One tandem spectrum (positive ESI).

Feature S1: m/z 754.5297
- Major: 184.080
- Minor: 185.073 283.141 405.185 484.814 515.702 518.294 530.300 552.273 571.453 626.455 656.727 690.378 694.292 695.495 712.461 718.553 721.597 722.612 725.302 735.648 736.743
Candidate ion formulas, none certain: C42H77NO8P+ 0.24. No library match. RT = 2856 s

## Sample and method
Organism: Homo sapiens
Mass spectrometer: LTQ Orbitrap Velos
Study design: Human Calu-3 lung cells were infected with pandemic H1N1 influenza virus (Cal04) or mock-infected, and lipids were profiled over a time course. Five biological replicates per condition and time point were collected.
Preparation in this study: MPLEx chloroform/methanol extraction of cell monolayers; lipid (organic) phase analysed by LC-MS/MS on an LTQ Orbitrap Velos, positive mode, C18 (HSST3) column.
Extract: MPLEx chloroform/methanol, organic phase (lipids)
Strain: Calu-3
Time: 12 h
Material: cultured lung cells, lipid extract
Treatment: pandemic H1N1 influenza virus (Cal04)
Method: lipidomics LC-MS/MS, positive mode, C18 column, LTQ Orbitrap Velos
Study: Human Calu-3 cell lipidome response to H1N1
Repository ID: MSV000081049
